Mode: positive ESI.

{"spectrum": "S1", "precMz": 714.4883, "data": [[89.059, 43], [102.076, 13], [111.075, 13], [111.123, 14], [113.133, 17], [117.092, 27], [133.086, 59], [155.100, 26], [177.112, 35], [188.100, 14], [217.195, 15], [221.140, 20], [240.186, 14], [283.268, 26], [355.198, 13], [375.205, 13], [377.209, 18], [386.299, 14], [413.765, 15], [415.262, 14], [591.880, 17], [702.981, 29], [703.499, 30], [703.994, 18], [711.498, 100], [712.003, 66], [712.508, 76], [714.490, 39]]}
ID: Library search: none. Formula: undetermined. Small ions: 113.133 C8H17+, 89.059 C4H9O2+. Commonly read as 89.059 (polyethylene glycol unit), though other structures fit. tR 467 s.

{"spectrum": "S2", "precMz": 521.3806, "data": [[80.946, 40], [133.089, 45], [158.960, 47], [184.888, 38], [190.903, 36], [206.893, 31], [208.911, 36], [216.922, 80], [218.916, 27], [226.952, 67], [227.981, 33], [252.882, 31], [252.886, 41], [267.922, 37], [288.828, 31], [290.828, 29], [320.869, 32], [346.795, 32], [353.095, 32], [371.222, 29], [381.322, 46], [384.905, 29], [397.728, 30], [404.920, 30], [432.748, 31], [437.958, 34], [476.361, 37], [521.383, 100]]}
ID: Tentative composition C29H54NaO6+. Another ion of the same compound would help confirm this. Some main peaks are unassigned, so the spectrum may be mixed. tR 586 s.

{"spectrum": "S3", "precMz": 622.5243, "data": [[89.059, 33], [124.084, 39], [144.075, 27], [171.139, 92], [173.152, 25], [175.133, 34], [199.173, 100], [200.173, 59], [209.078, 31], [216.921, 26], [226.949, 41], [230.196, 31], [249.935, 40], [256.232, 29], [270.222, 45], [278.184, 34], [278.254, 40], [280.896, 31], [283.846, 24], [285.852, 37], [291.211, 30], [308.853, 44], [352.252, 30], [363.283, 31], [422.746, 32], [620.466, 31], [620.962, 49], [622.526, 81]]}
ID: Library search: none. Formula: undetermined. Small ions: 144.075 C5H10N3O2+, 89.059 C4H9O2+. Commonly read as 89.059 (polyethylene glycol unit), though other structures fit. tR 567 s.

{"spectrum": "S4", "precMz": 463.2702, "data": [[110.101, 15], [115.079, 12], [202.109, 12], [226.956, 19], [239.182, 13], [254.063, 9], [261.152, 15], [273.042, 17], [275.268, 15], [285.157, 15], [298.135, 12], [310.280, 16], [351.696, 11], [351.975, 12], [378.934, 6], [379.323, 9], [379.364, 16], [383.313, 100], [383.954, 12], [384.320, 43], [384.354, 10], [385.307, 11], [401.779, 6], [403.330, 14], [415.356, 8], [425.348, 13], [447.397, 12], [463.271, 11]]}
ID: Tentative composition C21H44NaO7S+. Some main peaks are unassigned, so the spectrum may be mixed. tR 449 s.

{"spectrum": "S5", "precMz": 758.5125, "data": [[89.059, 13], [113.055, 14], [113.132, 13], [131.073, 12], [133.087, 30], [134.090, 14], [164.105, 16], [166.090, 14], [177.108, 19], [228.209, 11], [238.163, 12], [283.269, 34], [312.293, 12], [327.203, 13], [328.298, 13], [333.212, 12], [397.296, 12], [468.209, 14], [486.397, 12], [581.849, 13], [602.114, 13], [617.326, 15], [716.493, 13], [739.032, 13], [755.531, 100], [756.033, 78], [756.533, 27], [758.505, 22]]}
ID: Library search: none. Formula: undetermined. Small ions: 113.132 C8H17+, 89.059 C4H9O2+. tR 466 s.

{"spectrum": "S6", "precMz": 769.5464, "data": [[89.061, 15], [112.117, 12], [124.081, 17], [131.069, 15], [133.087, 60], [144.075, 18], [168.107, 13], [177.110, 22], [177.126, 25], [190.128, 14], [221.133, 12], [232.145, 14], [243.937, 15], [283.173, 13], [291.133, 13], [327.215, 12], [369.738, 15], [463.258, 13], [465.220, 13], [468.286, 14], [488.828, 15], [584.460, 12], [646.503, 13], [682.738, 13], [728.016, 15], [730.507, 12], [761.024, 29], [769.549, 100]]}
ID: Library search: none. Formula: undetermined. Small ions: 144.075 C5H10N3O2+, 89.061 C4H9O2+. Commonly read as 89.061 (polyethylene glycol unit), though other structures fit. tR 503 s.

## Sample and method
Sample origin: Homo sapiens
Mass spectrometer: maXis
Study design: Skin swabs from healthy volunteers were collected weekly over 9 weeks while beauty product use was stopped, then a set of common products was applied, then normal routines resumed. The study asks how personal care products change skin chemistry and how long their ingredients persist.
Time: week 9
Treatment: personal products resumed
Material: skin swab, Arm
Clinical group: healthy
Method: C18 positive ESI, maXis Q-TOF
Project: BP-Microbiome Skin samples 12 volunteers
